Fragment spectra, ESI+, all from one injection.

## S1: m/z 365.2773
81.0702;3 C6H9+, 126.0526;25 C4H9NNaO2+, 139.1237;3 C8H15N2+, 193.0486;3, 197.1076;3, 240.2328;14 C15H30NO+, 251.1555;3, 262.2137;26 C15H29NNaO+, 263.2165;4, 279.1125;4, 305.1268;7, 307.2721;25 C17H36N2NaO+, 308.2750;5, 309.1220;8, 309.1577;3, 333.1202;3, 335.1009;7, 335.1375;3, 337.0826;3, 337.1537;15, 338.1558;4, 349.1171;7, 350.1227;4, 363.6549;3, 365.2763;100 C19H38N2NaO3+ precursor
Annotation: [M+Na]+ of C19H38N2O3; probably Lauramidopropyl betaine, CCCCCCCCCCCC(=O)NCCC[N+](C)(C)CC(=O)[O-] or a near isomer. Confidence 0.87. It comes off at 1513 s.
Structure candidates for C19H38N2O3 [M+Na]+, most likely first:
  87% Lauramidopropyl betaine, CCCCCCCCCCCC(=O)NCCC[N+](C)(C)CC(=O)[O-]
  13% none of these

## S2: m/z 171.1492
55.0546;3 C4H7+, 72.0447;47 C3H6NO+, 73.0480;2, 83.0858;12 C6H11+, 88.0759;2, 88.9528;2, 89.0711;69 C3H9N2O+, 90.0745;2, 111.0553;1, 171.1490;100 C9H19N2O+ precursor
Annotation: Ion C9H19N2O+, likely [M+H]+ of C9H18N2O; structure open. Confidence 0.90. It comes off at 1504 s.
Structure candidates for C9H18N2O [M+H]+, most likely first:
  14% 3-Cyclohexyl-1,1-dimethylurea, CN(C)C(=O)NC1CCCCC1
  86% none of these

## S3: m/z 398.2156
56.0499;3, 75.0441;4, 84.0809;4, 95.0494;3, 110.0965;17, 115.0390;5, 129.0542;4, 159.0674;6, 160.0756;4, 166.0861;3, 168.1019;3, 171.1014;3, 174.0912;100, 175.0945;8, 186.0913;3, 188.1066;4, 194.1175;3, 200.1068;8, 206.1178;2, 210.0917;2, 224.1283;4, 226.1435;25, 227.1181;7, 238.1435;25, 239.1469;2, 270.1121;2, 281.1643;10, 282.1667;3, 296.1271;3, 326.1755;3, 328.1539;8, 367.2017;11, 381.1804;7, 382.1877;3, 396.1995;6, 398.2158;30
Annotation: Ion C23H29N2O4+, likely [M+H]+ of C23H28N2O4; structure open. What was isolated is the M+1 isotope of that ion. Confidence 0.86. It comes off at 1504 s.

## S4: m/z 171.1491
55.0547;4 C4H7+, 72.0447;50 C3H6NO+, 73.0480;1, 83.0858;13 C6H11+, 88.0760;2, 88.9527;4, 89.0711;71 C3H9N2O+, 90.0744;2, 111.0554;2, 153.0658;2, 171.1490;100 C9H19N2O+ precursor
Annotation: Ion C9H19N2O+, likely [M+H]+ of C9H18N2O; structure open. Confidence 0.90. It comes off at 1512 s.
Structure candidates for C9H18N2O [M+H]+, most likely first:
  14% 3-Cyclohexyl-1,1-dimethylurea, CN(C)C(=O)NC1CCCCC1
  86% none of these

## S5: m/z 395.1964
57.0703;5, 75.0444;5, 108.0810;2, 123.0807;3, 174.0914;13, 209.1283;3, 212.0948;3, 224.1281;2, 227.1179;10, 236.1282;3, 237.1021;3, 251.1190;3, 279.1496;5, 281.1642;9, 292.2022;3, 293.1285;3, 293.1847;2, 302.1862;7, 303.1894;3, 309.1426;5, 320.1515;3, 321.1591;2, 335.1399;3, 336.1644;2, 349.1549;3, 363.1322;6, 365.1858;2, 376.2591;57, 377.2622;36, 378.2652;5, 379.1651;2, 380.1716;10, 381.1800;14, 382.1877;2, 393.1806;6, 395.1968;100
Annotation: Ion C23H27N2O4+, likely [M+H]+ of C23H26N2O4; structure open. It comes off at 1508 s.

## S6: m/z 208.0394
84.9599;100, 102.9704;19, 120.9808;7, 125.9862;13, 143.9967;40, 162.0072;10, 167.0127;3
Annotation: Reads as calcium adduct ion (CaC7H10N3O2+). Confidence 0.80. It comes off at 1506 s.

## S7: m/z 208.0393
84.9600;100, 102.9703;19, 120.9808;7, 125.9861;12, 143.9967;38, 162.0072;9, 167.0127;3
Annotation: Reads as calcium adduct ion (CaC7H10N3O2+). Confidence 0.80. It comes off at 1511 s.

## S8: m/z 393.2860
57.0703;6 C4H9+, 75.0443;3, 149.0229;4, 209.1283;5 C11H17N2O2+, 292.2018;6 C16H26N3O2+, 293.1840;5, 302.1860;9, 303.1890;2, 309.1422;3, 363.1301;3, 376.2591;100 C21H34N3O3+, 377.2622;29, 378.2640;3, 380.1718;3
Annotation: [M+NH4]+ of C21H33N3O3; best candidate, uncertain: CC(C)(C)C(=O)Nc1cc(NC(=O)C(C)(C)C)cc(NC(=O)C(C)(C)C)c1. Likely class: Benzene and substituted derivatives. Confidence 0.66. It comes off at 1508 s.
Structure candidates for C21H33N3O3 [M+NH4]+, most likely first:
  66% CC(C)(C)C(=O)Nc1cc(NC(=O)C(C)(C)C)cc(NC(=O)C(C)(C)C)c1
  5% N-[3,5-bis(2-methylbutanoylamino)phenyl]-2-methylbutanamide, CCC(C)C(=O)Nc1cc(NC(=O)C(C)CC)cc(NC(=O)C(C)CC)c1
  29% none of these

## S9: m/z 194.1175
58.0655;15 C3H8N+, 71.9522;13, 89.0599;31, 93.0700;1, 104.0707;2, 107.0492;2 C7H7O+, 107.0702;3, 107.9600;2, 109.9583;2, 112.9786;3, 128.0190;2, 129.0202;1, 130.0168;2, 130.9889;7, 133.0858;7, 134.0603;1, 135.0439;53 C8H7O2+, 135.1165;1, 136.0472;5, 136.0867;1, 146.0297;1, 149.0002;1, 151.0965;1, 152.0703;1, 192.1380;1, 192.1736;1, 194.1174;100 C11H16NO2+ precursor
Annotation: Ion formula probably C11H16NO2+. The call may need more than this one scan. Confidence 0.76. It comes off at 1510 s.

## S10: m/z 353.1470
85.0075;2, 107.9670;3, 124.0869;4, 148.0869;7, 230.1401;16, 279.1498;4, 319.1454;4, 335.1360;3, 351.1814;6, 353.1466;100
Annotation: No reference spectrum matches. No formula scored well. Precursor loses H2O to 335.1360. By mass alone: 148.0869 C8H10N3+. It comes off at 1511 s.

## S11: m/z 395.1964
75.0443;4 C3H7O2+, 123.0803;2 C8H11O+, 159.0673;1, 174.0912;15 C11H12NO+, 200.1075;2 C13H14NO+, 212.0941;3 C13H12N2O+•, 216.0757;2, 224.1285;3 C12H18NO3+, 227.1181;11 C14H15N2O+, 236.1295;2 C13H18NO3+, 237.1022;3 C15H13N2O+, 239.1164;1, 251.1187;3 C16H15N2O+, 263.1184;2 C17H15N2O+, 279.1170;1 C22H15+, 279.1500;4 C18H19N2O+, 281.1640;9 C18H21N2O+, 293.1285;3 C18H17N2O2+, 309.1442;4, 320.1513;2 C20H20N2O2+•, 331.1453;2 C21H19N2O2+, 335.1375;4 C20H19N2O3+, 336.6662;1, 349.1552;3 C21H21N2O3+, 363.1317;8, 364.1345;2, 365.1870;3 C22H25N2O3+, 367.1665;2 C21H23N2O4+, 377.1517;2, 379.1649;3 C22H23N2O4+, 380.1733;10 C22H24N2O4+•, 381.1795;14 C22H25N2O4+, 382.1884;3 C22H26N2O4+•, 386.6724;1, 393.1817;6, 395.1971;100 C23H27N2O4+ precursor
Annotation: Ion C23H27N2O4+, likely [M+H]+ of C23H26N2O4; structure open. Confidence 0.85. It comes off at 1504 s.

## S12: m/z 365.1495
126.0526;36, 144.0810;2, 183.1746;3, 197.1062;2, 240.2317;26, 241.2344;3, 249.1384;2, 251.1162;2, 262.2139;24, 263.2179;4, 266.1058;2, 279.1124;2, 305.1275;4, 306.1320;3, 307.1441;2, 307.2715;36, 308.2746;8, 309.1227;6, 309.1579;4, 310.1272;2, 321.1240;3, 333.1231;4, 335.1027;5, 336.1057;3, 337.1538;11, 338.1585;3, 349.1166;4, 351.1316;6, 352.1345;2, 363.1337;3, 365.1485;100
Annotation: The ion is C21H21N2O4+. A better scan would help confirm this. It comes off at 1509 s.

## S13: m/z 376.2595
57.0703;17 C4H9+, 57.9942;1, 58.0735;1, 90.0275;1, 107.9669;1, 125.0709;2 C6H9N2O+, 126.0545;2 C6H8NO2+, 162.1052;1, 190.8531;1, 209.1283;10 C11H17N2O2+, 210.1321;1, 218.1290;3 C12H16N3O+, 219.1129;1 C12H15N2O2+, 243.9806;1, 275.1742;4 C16H23N2O2+, 276.1794;1, 292.2020;8 C16H26N3O2+, 293.1835;7, 302.1860;15 C17H24N3O2+, 303.1894;3, 306.7061;1, 346.1535;1, 347.1028;3, 348.1098;1, 358.2487;2 C21H32N3O2+, 360.1071;1, 361.1170;3, 362.1262;11, 363.1310;2, 376.2592;100 C21H34N3O3+ precursor
Annotation: [M+H]+ of C21H33N3O3; best candidate, uncertain: CC(C)(C)C(=O)Nc1cc(NC(=O)C(C)(C)C)cc(NC(=O)C(C)(C)C)c1. A better scan would help confirm this. Confidence 0.70. It comes off at 1507 s.
Structure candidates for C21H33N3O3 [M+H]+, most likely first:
  70% CC(C)(C)C(=O)Nc1cc(NC(=O)C(C)(C)C)cc(NC(=O)C(C)(C)C)c1
  30% none of these

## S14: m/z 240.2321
57.0703;5 C4H9+, 58.0656;2 C3H8N+, 67.0545;2 C5H7+, 69.0703;1 C5H9+, 71.0858;3 C5H11+, 73.0287;3, 74.0965;1 C4H12N+, 81.0702;3 C6H9+, 83.0857;2 C6H11+, 85.0651;1 C5H9O+, 85.1012;3 C6H13+, 89.0599;15, 90.0633;1, 95.0857;6 C7H11+, 98.0611;1, 100.0760;1 C5H10NO+, 107.0702;1, 107.0857;1 C8H11+, 109.1011;4 C8H13+, 123.0806;1 C8H11O+, 128.9117;1, 133.0862;5, 151.0962;2, 166.0870;1, 183.1738;4 C12H23O+, 195.1221;2, 214.2118;1, 223.1684;2, 226.0736;1, 240.2321;100 C15H30NO+ precursor
Annotation: Ion formula probably C15H30NO+. Confidence 0.77. It comes off at 1509 s.

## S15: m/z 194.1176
58.0655;17 C3H8N+, 71.9522;12, 89.0599;26, 104.0704;1, 107.0493;3 C7H7O+, 107.0705;2, 107.9601;3, 109.9587;2, 112.9781;3, 128.0192;3, 130.0166;2, 130.9890;7, 133.0858;7, 135.0439;52 C8H7O2+, 136.0475;4, 146.0296;1, 148.9994;1, 151.0969;2, 171.9594;1, 192.1381;1, 192.1749;1, 194.1174;100 C11H16NO2+ precursor
Annotation: Ion formula probably C11H16NO2+. The call may need more than this one scan. Confidence 0.82. It comes off at 1505 s.
Structure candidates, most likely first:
  18% (4-carboxyphenyl)methyl-trimethylazanium, C[N+](C)(C)Cc1ccc(C(=O)O)cc1 as [M]+
  13% (3-carboxyphenyl)methyl-trimethylazanium, C[N+](C)(C)Cc1cccc(C(=O)O)c1 as [M]+
  4% 1,3-Benzodioxolylbutanamine, CCC(N)Cc1ccc2c(c1)OCO2 as [M+H]+
  65% none of these

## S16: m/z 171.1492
55.0546;3 C4H7+, 72.0447;50 C3H6NO+, 83.0857;14 C6H11+, 88.0759;2, 88.9527;3, 89.0712;74 C3H9N2O+, 90.0746;2, 153.0654;2, 171.1491;100 C9H19N2O+ precursor
Annotation: Ion C9H19N2O+, likely [M+H]+ of C9H18N2O; structure open. Confidence 0.90. It comes off at 1508 s.
Structure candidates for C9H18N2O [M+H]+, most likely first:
  14% 3-Cyclohexyl-1,1-dimethylurea, CN(C)C(=O)NC1CCCCC1
  86% none of these

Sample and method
Organism: Mitragyna speciosa
MS platform: Q Exactive Plus
Method: positive mode, Q Exactive Plus
Strain: red vein
Material: leaf
Study: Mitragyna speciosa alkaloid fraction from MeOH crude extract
Tags: Natural Product
